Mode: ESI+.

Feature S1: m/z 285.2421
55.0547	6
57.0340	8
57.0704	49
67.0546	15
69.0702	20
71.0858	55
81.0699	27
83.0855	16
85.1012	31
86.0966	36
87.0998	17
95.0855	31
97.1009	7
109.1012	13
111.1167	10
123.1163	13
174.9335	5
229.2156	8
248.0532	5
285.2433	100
Low-mass fragments fit 123.1163 C9H15+, 111.1167 C8H15+, 109.1012 C8H13+, 97.1009 C7H13+, 95.0855 C7H11+, 85.1012 C6H13+, 83.0855 C6H11+, 81.0699 C6H9+, 71.0858 C5H11+, 69.0702 C5H9+, 67.0546 C5H7+, 57.0704 C4H9+, 57.0340 C3H5O+, 55.0547 C4H7+. Retention 5.6 min.

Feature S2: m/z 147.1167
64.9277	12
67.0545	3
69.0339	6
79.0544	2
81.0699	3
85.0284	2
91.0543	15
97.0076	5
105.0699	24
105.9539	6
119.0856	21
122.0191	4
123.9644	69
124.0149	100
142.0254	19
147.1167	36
Tentative composition C11H15+. Much of the strong signal is not assigned to this ion. Retention 5.6 min.

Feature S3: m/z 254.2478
55.0547	20 [C4H7+]
57.0703	32 [C4H9+]
67.0545	14 [C5H7+]
69.0702	51 [C5H9+]
71.0858	19 [C5H11+]
81.0700	24 [C6H9+]
83.0856	73 [C6H11+]
86.0600	12 [C4H8NO+]
93.0697	15 [C7H9+]
95.0854	28 [C7H11+]
97.0649	16 [C6H9O+]
97.1012	53 [C7H13+]
100.0756	17 [C5H10NO+]
107.0854	15 [C8H11+]
109.1013	20 [C8H13+]
111.0803	15 [C7H11O+]
111.1167	17 [C8H15+]
114.0912	21 [C6H12NO+]
121.1011	26 [C9H13+]
123.1166	12 [C9H15+]
125.0958	13 [C8H13O+]
128.1071	11 [C7H14NO+]
135.1166	31 [C10H15+]
149.1323	20
163.1479	10
219.2104	46 [C16H27+]
237.2212	35 [C16H29O+]
254.2477	100 [precursor]
Ion C16H32NO+, likely [M+H]+ of C16H31NO; structure open. Likely class: Fatty Acyls. Estimated probability 0.75. Retention 5.6 min.

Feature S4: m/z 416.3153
67.0545	3
71.0858	2
91.0540	3
95.0855	2
105.0700	3
119.0855	100 [C9H11+]
120.0889	57
121.0648	63 [C8H9O+]
138.0913	27 [C8H12NO+]
147.1168	2
416.3163	12 [precursor]
Ion C26H42NO3+, likely [M+H]+ of C26H41NO3; structure open. Estimated probability 0.77. Retention 5.6 min.

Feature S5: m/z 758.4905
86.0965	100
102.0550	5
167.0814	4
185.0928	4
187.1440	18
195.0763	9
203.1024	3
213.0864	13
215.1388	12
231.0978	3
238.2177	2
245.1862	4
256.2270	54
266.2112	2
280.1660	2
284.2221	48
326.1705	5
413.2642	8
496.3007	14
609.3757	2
Low-mass fragments fit 102.0550 C4H8NO2+, 86.0965 C5H12N+. Retention 5.7 min.

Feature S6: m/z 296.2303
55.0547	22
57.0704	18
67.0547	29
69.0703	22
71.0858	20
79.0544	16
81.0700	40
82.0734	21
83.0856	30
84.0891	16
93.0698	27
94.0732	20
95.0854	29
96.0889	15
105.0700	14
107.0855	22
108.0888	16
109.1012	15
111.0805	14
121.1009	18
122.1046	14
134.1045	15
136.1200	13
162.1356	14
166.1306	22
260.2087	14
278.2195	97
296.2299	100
The ion is C18H31O3+. What was isolated is the M+1 isotope of that ion. Estimated probability 0.98. Retention 5.7 min.

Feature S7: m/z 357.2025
67.0545	34 [C5H7+]
81.0700	85 [C6H9+]
83.0856	33 [C6H11+]
93.0698	41 [C7H9+]
95.0855	99 [C7H11+]
105.0698	35 [C8H9+]
107.0854	77 [C8H11+]
109.1011	96 [C8H13+]
119.0854	52 [C9H11+]
121.1010	70 [C9H13+]
133.1010	61 [C10H13+]
135.1166	100 [C10H15+]
147.1167	83 [C11H15+]
149.1324	81 [C11H17+]
161.1323	75 [C12H17+]
163.1479	38 [C12H19+]
175.1480	52 [C13H19+]
187.1482	28 [C14H19+]
195.1377	34 [C12H19O2+]
201.1634	36 [C15H21+]
215.1793	77 [C16H23+]
221.1535	57 [C14H21O2+]
229.1946	27 [C17H25+]
235.1688	30 [C15H23O2+]
247.1691	79 [C16H23O2+]
261.1847	49 [C17H25O2+]
275.2003	45 [C18H27O2+]
357.2030	28 [precursor]
Ion C20H30NaO4+, likely [M+Na]+ of C20H30O4; structure open. Estimated probability 0.78. Retention 5.8 min.

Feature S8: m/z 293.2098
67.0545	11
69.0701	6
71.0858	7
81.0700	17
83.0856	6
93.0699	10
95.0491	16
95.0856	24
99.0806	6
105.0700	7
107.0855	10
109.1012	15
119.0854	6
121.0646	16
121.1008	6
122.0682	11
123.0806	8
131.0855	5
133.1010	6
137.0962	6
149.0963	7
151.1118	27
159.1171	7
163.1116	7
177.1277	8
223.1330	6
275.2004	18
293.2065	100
Low-mass fragments fit 163.1116 C11H15O+, 159.1171 C12H15+, 151.1118 C10H15O+, 149.0963 C10H13O+, 137.0962 C9H13O+, 133.1010 C10H13+, 131.0855 C10H11+, 123.0806 C8H11O+, 121.1008 C9H13+, 121.0646 C8H9O+, 119.0854 C9H11+, 109.1012 C8H13+, 107.0855 C8H11+, 105.0700 C8H9+, 99.0806 C6H11O+, 95.0856 C7H11+, 95.0491 C6H7O+, 93.0699 C7H9+, 83.0856 C6H11+, 81.0700 C6H9+, 71.0858 C5H11+, 69.0701 C5H9+, 67.0545 C5H7+. Retention 5.8 min.

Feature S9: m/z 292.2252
71.0858	3
81.0700	2
93.0698	2
95.0855	3
121.0647	100 [C8H9O+]
138.0912	27 [C8H12NO+]
292.2250	36 [precursor]
Tentative composition C16H31NNaO2+. Another ion of the same compound would help confirm this. Estimated probability 0.88. Retention 5.8 min.

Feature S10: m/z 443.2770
116.0708	6
187.0364	8 [C9H8NaO3+]
212.1680	4
279.2290	17 [C16H32NaO2+]
375.6732	5
443.2760	100 [precursor]
Tentative composition C25H40NaO5+. Estimated probability 0.84. Retention 5.9 min.

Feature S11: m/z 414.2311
55.0547	10 [C4H7+]
67.0546	7 [C5H7+]
69.0703	4 [C5H9+]
81.0699	11 [C6H9+]
83.0855	8 [C6H11+]
86.9902	5 [C3H3OS+]
97.1011	20 [C7H13+]
107.0852	8 [C8H11+]
121.0649	9 [C8H9O+]
124.1123	7 [C8H14N+]
125.0963	23 [C8H13O+]
140.1435	15 [C9H18N+]
146.0276	7 [C5H8NO2S+]
166.2003	4
181.1049	6 [C11H17S+]
182.0993	20 [C10H16NS+]
187.0787	9 [C9H15O2S+]
189.1113	6 [C9H17O4+]
198.1305	32 [C11H20NS+]
228.1054	100 [C11H18NO2S+]
235.9960	4
244.1364	62 [C12H22NO2S+]
368.2255	35 [C20H34NO3S+]
396.2199	15 [C21H34NO4S+]
414.2299	100 [precursor]
Ion C21H36NO5S+, likely [M+H]+ of C21H35NO5S; structure open. Estimated probability 0.84. Retention 5.9 min.

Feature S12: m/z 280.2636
55.0547	19 [C4H7+]
57.0704	30 [C4H9+]
67.0546	44 [C5H7+]
69.0702	47 [C5H9+]
81.0700	89 [C6H9+]
83.0856	51 [C6H11+]
93.0698	22 [C7H9+]
95.0856	100 [C7H11+]
97.1012	43 [C7H13+]
105.0700	26 [C8H9+]
107.0856	17 [C8H11+]
109.1012	70 [C8H13+]
114.0914	18 [C6H12NO+]
119.0854	19 [C9H11+]
121.1009	23 [C9H13+]
123.1168	28 [C9H15+]
133.1013	24 [C10H13+]
135.1169	20 [C10H15+]
137.1324	16 [C10H17+]
147.1169	27 [C11H15+]
149.1328	22 [C11H17+]
161.1323	20
163.1483	21 [C12H19+]
179.1797	15 [C13H23+]
234.1280	21
245.2265	66 [C18H29+]
263.2368	81 [C18H31O+]
280.2630	85 [precursor]
A weak lead: FA 18:2 amide, C18H33NO, [M+H]+. Estimated probability 0.66. Retention 6.0 min.

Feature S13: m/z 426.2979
57.0341	7 [C3H5O+]
57.0704	26 [C4H9+]
62.0605	100 [C2H8NO+]
71.0858	16 [C5H11+]
75.0443	48 [C3H7O2+]
80.9165	5
85.1013	10 [C6H13+]
98.9843	17 [H4O4P+]
121.0645	6 [C8H9O+]
127.1463	6
142.0260	9 [C2H9NO4P+]
152.8920	5
155.0105	9 [C3H8O5P+]
202.0498	5
215.9671	5
285.2792	11 [C18H37O2+]
362.3043	15
383.2564	27 [C18H40O6P+]
426.2997	12 [precursor]
Probably LPE O-15:0, C20H44NO6P, as [M+H]+. Estimated probability 0.73. Retention 6.0 min.

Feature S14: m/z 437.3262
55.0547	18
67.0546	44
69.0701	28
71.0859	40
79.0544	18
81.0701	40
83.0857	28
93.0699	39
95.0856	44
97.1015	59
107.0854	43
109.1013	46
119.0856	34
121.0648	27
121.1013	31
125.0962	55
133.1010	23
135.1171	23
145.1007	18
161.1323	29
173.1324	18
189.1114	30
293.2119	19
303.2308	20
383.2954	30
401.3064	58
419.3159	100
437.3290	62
Mass differences fit H2O to 419.3159, 3 H2O to 383.2954. Low-mass fragments fit 173.1324 C13H17+, 161.1323 C12H17+, 145.1007 C11H13+, 135.1171 C10H15+, 133.1010 C10H13+, 125.0962 C8H13O+, 121.1013 C9H13+, 121.0648 C8H9O+, 119.0856 C9H11+, 109.1013 C8H13+, 107.0854 C8H11+, 97.1015 C7H13+, 95.0856 C7H11+, 93.0699 C7H9+, 83.0857 C6H11+, 81.0701 C6H9+, 79.0544 C6H7+, 71.0859 C5H11+, 69.0701 C5H9+, 67.0546 C5H7+, 55.0547 C4H7+. Retention 6.0 min.

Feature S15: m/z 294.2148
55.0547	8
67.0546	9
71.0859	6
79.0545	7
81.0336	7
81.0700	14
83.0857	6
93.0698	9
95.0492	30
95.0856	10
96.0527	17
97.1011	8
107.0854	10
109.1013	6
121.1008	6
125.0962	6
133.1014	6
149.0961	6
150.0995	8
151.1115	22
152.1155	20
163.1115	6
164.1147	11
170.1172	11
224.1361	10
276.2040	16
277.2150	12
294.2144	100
The ion is C18H29O3+. What was isolated is the M+1 isotope of that ion. Estimated probability 0.97. Retention 6.0 min.

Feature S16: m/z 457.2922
57.0339	6 [C3H5O+]
57.0704	16 [C4H9+]
69.0700	3
71.0859	16 [C5H11+]
75.0443	43 [C3H7O2+]
85.1013	11 [C6H13+]
95.0851	2
97.1012	3
98.9842	100 [H4O4P+]
116.9946	3
144.0801	3
155.0104	10 [C3H8O5P+]
173.0210	48 [C3H10O6P+]
285.2780	8 [C18H37O2+]
383.2571	3
Probably LPG O-15:0, C21H45O8P, as [M+H]+. Estimated probability 0.76. Retention 6.1 min.

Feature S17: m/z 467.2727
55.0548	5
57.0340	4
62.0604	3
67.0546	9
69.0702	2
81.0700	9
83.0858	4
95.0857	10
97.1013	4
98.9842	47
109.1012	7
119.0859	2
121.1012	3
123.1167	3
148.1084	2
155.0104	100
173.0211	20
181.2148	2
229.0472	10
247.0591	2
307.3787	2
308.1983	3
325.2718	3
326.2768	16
Low-mass fragments fit 109.1012 C8H13+, 95.0857 C7H11+, 81.0700 C6H9+, 67.0546 C5H7+. Candidate ion formulas, none certain: C22H40N2NaO7+ (81% of fragment height). Retention 6.1 min.

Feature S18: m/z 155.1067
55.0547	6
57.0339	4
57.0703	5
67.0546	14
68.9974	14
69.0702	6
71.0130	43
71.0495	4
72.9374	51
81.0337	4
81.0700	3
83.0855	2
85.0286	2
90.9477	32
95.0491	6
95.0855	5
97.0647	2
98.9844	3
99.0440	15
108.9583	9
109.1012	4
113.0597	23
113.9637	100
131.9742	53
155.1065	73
Ion C9H15O2+, likely [M+H]+ of C9H14O2; structure open. Much of the strong signal is not assigned to this ion. Retention 6.1 min.

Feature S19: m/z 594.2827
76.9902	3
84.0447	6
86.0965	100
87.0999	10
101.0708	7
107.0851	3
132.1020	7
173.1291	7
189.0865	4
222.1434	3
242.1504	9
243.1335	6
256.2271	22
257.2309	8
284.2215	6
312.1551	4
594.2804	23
Low-mass fragments fit 132.1020 C6H14NO2+, 101.0708 C4H9N2O+, 86.0965 C5H12N+, 84.0447 C4H6NO+. Retention 6.3 min.

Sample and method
Source given for the study: environmental samples
MS platform: Q Exactive
Sample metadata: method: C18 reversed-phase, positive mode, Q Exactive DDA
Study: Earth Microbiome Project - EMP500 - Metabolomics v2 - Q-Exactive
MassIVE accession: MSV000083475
